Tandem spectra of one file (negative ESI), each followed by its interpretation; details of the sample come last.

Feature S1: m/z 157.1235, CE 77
41.0146: 3
59.0139: 18 C2H3O2-
65.0145: 8
157.1236: 100 C9H17O2- precursor
Assignment: Likely formula C9H18O2 ([M-H]-, ion C9H17O2-). Confidence 0.73. Elutes at 1.3 min.
Candidates for C9H18O2 [M-H]-, with the chance of each: 0.25 Heptyl acetate, CCCCCCCOC(C)=O; 0.75 other

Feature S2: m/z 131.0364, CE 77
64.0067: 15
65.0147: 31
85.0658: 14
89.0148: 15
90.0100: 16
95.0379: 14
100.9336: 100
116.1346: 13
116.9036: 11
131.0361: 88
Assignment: Ion formula C6H3N4-; adduct and structure open. A better scan would help confirm this. Elutes at 1.3 min.

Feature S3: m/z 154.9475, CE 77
59.0140: 8 C2H3O2-
63.9038: 4
64.9144: 4
76.9702: 24 CHO2S-
154.9475: 100 C2H3O4S2- precursor
Assignment: Best ion formula, uncertain: C2H3O4S2-. Confidence 0.89. The spectrum may be mixed. Elutes at 1.3 min.

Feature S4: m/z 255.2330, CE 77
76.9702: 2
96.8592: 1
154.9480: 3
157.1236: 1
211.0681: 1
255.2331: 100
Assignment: Best ion formula, uncertain: C16H31O2-. Elutes at 1.4 min.

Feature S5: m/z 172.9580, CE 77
59.9674: 3
76.9702: 27 CHO2S-
136.9371: 4 C2HO3S2-
154.9476: 100 C2H3O4S2-
172.9588: 5 C2H5O5S2- precursor
Assignment: Best ion formula, uncertain: C2H5O5S2-. A better scan would help confirm this. Confidence 0.75. Elutes at 1.4 min.

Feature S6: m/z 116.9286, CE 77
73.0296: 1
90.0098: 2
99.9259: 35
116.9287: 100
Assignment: Likely inorganic or metal-containing ion. Confidence 0.65. Elutes at 1.4 min.

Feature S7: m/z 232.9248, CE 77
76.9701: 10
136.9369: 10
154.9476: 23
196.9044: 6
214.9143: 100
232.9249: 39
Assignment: Likely inorganic or metal-containing ion. Confidence 0.80. Elutes at 1.4 min.

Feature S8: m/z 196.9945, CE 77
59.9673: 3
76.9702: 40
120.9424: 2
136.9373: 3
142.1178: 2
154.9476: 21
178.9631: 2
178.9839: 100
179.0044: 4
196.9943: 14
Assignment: Likely inorganic or metal-containing ion. Confidence 0.80. Elutes at 1.4 min.

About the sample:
Acquired on: Thermo Orbitrap Exploris 240
Sample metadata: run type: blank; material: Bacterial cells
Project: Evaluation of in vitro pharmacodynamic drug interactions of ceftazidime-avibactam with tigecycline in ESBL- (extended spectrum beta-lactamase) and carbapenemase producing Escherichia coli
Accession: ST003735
